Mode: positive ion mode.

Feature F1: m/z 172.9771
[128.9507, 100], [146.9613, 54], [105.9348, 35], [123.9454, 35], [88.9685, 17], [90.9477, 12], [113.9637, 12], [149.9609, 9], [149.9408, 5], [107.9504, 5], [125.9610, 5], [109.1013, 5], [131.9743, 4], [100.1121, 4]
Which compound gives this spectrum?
Likely inorganic or metal-containing ion. Estimated probability 0.80. tR 50 s.

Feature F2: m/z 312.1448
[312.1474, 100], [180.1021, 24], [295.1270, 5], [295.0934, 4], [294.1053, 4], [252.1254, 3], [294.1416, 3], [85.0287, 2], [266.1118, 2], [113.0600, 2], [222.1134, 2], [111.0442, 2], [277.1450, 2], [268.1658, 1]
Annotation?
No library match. Ranked ion formulas (unconfirmed): C15H22NO6+ (50% of fragment height). Mass differences fit C5H8O4 to 180.1021. By mass alone: 113.0600 C6H9O2+, 111.0442 C6H7O2+, 85.0287 C4H5O2+. tR 54 s.

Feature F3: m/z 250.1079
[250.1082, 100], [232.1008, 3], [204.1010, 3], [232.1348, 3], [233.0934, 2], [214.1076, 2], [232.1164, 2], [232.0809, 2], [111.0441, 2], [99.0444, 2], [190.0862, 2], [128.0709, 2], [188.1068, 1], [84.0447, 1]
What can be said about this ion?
Ion formula C13H16NO4+; adduct and structure open. This scan alone may not settle the call. Estimated probability 0.97. tR 54 s.
Assigned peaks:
  m/z 250.1082 C13H16NO4+ precursor
  m/z 204.1010 C12H14NO2+ loss of CH2O2
  m/z 190.0862 C11H12NO2+ loss of C2H4O2
  m/z 188.1068 C12H14NO+ loss of CH2O3
  m/z 128.0709 C6H10NO2+
  m/z 111.0441 C6H7O2+
  m/z 99.0444 C5H7O2+
  m/z 84.0447 C4H6NO+

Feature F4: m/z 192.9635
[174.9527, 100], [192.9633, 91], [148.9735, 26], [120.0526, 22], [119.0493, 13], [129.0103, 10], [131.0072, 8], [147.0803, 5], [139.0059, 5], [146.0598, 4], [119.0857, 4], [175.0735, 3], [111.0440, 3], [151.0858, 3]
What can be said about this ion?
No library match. No formula scored well. Mass differences fit H2O to 174.9527, CO2 to 148.9735. tR 55 s.

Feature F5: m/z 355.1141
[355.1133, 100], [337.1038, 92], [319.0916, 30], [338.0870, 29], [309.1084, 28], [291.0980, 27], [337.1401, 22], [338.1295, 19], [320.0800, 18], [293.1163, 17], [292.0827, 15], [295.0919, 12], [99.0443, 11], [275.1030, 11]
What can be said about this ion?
Ion C15H19N2O8+, likely [M+H]+ of C15H18N2O8; structure open. Estimated probability 0.84. tR 55 s.
Assigned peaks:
  m/z 355.1133 C15H19N2O8+ precursor
  m/z 338.0870 C15H16NO8+ loss of NH3
  m/z 337.1038 C15H17N2O7+ loss of H2O
  m/z 319.0916 C15H15N2O6+ loss of 2 H2O
  m/z 309.1084 C14H17N2O6+ loss of CH2O2
  m/z 295.0919 C13H15N2O6+ loss of C2H4O2
  m/z 292.0827 C14H14NO6+ loss of CH5NO2
  m/z 291.0980 C14H15N2O5+ loss of CH2O2 + H2O
  m/z 275.1030 C14H15N2O4+ loss of CH4O4
  m/z 99.0443 C5H7O2+

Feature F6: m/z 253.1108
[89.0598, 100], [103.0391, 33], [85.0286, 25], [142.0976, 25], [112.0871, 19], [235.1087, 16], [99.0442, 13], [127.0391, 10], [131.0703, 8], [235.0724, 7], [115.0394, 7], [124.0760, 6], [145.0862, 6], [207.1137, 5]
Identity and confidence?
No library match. No formula scored well. By mass alone: 145.0862 C7H13O3+, 142.0976 C6H12N3O+, 131.0703 C6H11O3+, 124.0760 C7H10NO+, 112.0871 C5H10N3+, 103.0391 C4H7O3+, 89.0598 C4H9O2+. tR 56 s.

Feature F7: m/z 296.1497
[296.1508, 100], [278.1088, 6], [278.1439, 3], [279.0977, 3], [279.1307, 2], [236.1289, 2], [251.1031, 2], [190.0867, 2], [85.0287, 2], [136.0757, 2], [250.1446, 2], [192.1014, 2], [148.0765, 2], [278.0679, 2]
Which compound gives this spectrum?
Best ion formula, uncertain: C15H22NO5+. This ion alone may not settle the call. Estimated probability 0.89. tR 57 s.
Assigned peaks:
  m/z 296.1508 C15H22NO5+ precursor
  m/z 250.1446 C14H20NO3+ loss of CH2O2
  m/z 236.1289 C13H18NO3+ loss of C2H4O2
  m/z 192.1014 C11H14NO2+
  m/z 190.0867 C11H12NO2+
  m/z 148.0765 C9H10NO+
  m/z 136.0757 C8H10NO+
  m/z 85.0287 C4H5O2+

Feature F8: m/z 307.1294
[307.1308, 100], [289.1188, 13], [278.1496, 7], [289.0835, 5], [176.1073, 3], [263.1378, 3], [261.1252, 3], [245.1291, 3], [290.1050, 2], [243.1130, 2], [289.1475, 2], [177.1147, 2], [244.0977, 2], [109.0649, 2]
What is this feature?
Best ion formula, uncertain: C15H19N2O5+. This scan alone may not settle the call. Estimated probability 0.79. tR 58 s.
Assigned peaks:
  m/z 307.1308 C15H19N2O5+ precursor
  m/z 289.1188 C15H17N2O4+ loss of H2O
  m/z 245.1291 C14H17N2O2+ loss of CH2O3
  m/z 244.0977 C14H14NO3+ loss of CH5NO2
  m/z 243.1130 C14H15N2O2+ loss of CH2O2 + H2O
  m/z 177.1147 C11H15NO+•
  m/z 176.1073 C11H14NO+
  m/z 109.0649 C7H9O+

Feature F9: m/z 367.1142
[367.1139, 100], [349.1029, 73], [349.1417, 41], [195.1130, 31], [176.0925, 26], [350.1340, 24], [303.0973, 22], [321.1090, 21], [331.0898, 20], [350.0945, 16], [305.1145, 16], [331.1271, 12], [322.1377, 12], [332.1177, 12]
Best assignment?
Best ion formula, uncertain: C16H19N2O8+. Estimated probability 0.64. tR 59 s.
Assigned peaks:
  m/z 367.1139 C16H19N2O8+ precursor
  m/z 349.1029 C16H17N2O7+ loss of H2O
  m/z 321.1090 C15H17N2O6+ loss of CH2O2
  m/z 303.0973 C15H15N2O5+ loss of CH2O2 + H2O
  m/z 195.1130 C10H15N2O2+
  m/z 176.0925 C7H14NO4+

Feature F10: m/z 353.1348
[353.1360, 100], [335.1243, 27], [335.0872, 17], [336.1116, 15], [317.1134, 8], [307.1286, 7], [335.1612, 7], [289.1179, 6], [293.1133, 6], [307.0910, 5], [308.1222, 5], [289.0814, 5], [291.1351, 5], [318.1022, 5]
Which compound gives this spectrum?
Best ion formula, uncertain: C16H21N2O7+. Estimated probability 0.85. tR 59 s.
Assigned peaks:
  m/z 353.1360 C16H21N2O7+ precursor
  m/z 335.1243 C16H19N2O6+ loss of H2O
  m/z 317.1134 C16H17N2O5+ loss of 2 H2O
  m/z 307.1286 C15H19N2O5+ loss of CH2O2
  m/z 293.1133 C14H17N2O5+ loss of C2H4O2
  m/z 291.1351 C15H19N2O4+ loss of CH2O3
  m/z 289.1179 C15H17N2O4+ loss of CH2O2 + H2O
  m/z 289.0814 C14H13N2O5+ loss of C2H8O2

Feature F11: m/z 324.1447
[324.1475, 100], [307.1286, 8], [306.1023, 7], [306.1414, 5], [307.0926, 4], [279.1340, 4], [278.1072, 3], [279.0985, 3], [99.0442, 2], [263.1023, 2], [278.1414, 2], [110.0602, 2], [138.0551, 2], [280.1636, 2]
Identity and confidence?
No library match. No formula scored well. By mass alone: 138.0551 C7H8NO2+, 110.0602 C6H8NO+, 99.0442 C5H7O2+. tR 60 s.

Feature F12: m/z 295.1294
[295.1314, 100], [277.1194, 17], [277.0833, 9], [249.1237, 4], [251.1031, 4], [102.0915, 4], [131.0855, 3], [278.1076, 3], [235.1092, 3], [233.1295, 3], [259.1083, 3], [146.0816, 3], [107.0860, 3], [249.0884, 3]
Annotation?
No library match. No formula scored well. Mass differences fit H2O to 277.1194, 2 H2O to 259.1083, CH2O2 to 249.1237, C2H4O2 to 235.1092. By mass alone: 146.0816 C6H12NO3+, 131.0855 C10H11+, 107.0860 C8H11+, 102.0915 C5H12NO+. tR 60 s.

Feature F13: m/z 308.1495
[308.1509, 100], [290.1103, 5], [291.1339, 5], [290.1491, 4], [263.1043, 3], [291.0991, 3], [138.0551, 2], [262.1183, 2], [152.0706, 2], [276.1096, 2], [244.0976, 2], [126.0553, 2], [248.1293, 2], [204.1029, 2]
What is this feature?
Best ion formula, uncertain: C16H22NO5+. Estimated probability 0.54. tR 61 s.
Assigned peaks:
  m/z 308.1509 C16H22NO5+ precursor
  m/z 244.0976 C14H14NO3+ loss of C2H8O2
  m/z 204.1029 C12H14NO2+
  m/z 152.0706 C8H10NO2+
  m/z 138.0551 C7H8NO2+
  m/z 126.0553 C6H8NO2+

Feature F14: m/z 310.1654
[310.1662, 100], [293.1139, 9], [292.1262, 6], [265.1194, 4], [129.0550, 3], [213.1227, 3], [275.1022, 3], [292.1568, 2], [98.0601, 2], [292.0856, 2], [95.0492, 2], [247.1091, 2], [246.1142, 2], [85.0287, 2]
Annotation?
Best ion formula, uncertain: C16H24NO5+. This ion alone may not settle the call. tR 61 s.

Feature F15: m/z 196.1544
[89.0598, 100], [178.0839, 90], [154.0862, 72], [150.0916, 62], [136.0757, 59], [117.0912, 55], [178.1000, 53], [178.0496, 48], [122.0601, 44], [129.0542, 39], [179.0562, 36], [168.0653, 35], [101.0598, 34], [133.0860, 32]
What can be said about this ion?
Best ion formula, uncertain: C8H22NO4+. This scan alone may not settle the call. tR 64 s.

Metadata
Source given for the study: environmental samples
Instrument: Q Exactive
Study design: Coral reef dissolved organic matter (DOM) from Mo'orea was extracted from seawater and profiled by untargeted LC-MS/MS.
Setting: coral reef, Mo'orea
Method: Q Exactive LC-MS/MS, PPL extract
Material: seawater DOM (PPL extract)
Title: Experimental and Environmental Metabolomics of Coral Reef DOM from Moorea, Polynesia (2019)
